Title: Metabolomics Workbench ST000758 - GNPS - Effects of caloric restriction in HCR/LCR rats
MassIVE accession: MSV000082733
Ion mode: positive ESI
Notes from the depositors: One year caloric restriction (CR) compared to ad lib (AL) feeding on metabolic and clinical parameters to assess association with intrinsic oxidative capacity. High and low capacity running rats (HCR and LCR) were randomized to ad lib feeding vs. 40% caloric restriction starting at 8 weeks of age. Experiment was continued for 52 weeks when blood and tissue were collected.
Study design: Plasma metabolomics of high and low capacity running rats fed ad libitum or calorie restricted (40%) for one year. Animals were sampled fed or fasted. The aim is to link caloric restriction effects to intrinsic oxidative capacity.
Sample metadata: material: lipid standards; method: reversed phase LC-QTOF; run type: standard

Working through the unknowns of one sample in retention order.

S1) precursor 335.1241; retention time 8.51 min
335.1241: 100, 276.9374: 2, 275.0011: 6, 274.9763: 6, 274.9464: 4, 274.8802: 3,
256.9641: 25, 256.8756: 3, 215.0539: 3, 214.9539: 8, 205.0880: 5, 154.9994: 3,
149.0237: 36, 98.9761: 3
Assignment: The ion is C19H20NaO4+. This ion alone may not settle the call.

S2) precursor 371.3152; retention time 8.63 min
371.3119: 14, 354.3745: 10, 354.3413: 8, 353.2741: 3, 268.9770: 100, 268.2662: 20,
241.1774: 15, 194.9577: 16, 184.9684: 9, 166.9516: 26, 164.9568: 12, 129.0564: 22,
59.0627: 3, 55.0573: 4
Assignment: Likely formula C22H42O4 ([M+H]+, ion C22H43O4+). Some main peaks are unassigned, so the spectrum may be mixed.

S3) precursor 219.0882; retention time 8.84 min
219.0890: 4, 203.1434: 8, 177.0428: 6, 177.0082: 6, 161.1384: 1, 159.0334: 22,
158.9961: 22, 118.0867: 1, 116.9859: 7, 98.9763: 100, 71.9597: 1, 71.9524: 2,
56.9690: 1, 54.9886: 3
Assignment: Likely metal adduct ion.

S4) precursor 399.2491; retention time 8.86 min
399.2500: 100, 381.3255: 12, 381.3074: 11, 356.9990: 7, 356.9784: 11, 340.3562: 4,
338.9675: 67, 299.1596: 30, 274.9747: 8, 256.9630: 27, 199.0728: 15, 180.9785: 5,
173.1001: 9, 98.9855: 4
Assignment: Tentative composition C18H40O7P+. This scan alone may not settle the call.

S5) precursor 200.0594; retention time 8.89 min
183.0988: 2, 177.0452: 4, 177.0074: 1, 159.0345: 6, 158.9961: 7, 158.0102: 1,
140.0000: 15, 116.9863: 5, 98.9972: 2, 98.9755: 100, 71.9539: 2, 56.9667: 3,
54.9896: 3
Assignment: Probably not a sample metabolite as such: calcium adduct ion, CaC7H14NO3+.

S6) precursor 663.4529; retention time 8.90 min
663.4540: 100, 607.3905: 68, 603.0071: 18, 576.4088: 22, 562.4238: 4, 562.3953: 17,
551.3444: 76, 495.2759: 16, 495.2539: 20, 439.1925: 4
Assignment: Tentative composition C42H64O4P+. The call may need more than this one scan.

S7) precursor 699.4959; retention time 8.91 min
699.4922: 100 C37H73NaO8P+ precursor, 601.5435: 1, 601.5147: 24 C37H70NaO4+ (loss of H3PO4), 579.5374: 20
Assignment: A weak lead: PA 34:0, C37H73O8P, [M+Na]+. This ion alone may not settle the call.

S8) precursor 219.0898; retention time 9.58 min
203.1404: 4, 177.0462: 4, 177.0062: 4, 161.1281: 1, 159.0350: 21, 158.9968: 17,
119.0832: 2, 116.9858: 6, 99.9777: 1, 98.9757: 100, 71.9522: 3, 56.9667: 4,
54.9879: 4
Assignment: Likely metal adduct ion.
